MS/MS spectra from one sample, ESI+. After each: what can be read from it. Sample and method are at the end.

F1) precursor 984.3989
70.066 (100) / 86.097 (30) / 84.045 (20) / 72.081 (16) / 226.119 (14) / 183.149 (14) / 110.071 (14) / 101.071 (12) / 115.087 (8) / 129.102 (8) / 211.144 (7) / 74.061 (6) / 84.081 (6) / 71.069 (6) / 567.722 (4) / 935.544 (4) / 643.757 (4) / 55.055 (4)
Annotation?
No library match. Formula: undetermined. Low-mass fragments fit 110.071 C5H8N3+, 86.097 C5H12N+, 84.045 C4H6NO+, 72.081 C4H10N+, 70.066 C4H8N+. RT 233 s.

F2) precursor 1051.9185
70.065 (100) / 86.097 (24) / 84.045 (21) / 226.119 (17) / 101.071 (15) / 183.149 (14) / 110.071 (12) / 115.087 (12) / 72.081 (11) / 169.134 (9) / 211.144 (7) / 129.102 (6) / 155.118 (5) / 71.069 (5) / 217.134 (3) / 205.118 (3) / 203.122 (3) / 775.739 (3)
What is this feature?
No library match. Formula: undetermined. Low-mass fragments fit 110.071 C5H8N3+, 101.071 C4H9N2O+, 86.097 C5H12N+, 84.045 C4H6NO+, 70.065 C4H8N+. RT 252 s.

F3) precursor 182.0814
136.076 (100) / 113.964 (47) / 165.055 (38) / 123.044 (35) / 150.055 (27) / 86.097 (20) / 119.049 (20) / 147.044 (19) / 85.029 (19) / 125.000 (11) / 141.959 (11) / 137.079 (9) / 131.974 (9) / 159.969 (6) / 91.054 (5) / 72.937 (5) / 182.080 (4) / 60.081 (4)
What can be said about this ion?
Likely Tyrosine, NC(Cc1ccc(O)cc1)C(=O)O or a close isomer (C9H11NO3, [M+H]+). Class: Carboxylic acids and derivatives. RT 21 s.
Possible structures for C9H11NO3 [M+H]+ (probability): Tyrosine, NC(Cc1ccc(O)cc1)C(=O)O 0.45 | something else 0.55

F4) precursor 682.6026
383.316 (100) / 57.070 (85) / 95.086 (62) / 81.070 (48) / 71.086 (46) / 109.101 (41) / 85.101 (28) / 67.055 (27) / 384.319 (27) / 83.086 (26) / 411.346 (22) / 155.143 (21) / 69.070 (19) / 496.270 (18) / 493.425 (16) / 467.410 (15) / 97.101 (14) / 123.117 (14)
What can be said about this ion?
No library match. Formula: undetermined. Low-mass fragments fit 109.101 C8H13+, 95.086 C7H11+, 85.101 C6H13+, 81.070 C6H9+, 71.086 C5H11+. RT 488 s.

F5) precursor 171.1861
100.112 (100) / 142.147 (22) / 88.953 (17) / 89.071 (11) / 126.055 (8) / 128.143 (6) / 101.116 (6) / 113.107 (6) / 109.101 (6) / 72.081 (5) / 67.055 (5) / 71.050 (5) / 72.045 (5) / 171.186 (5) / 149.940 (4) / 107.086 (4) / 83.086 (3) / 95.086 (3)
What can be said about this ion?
C10H23N2+; most likely C10H22N2 as [M+H]+. No structure assigned. RT 242 s.

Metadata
Species: Homo sapiens
MS platform: Q Exactive
This injection: material: human milk
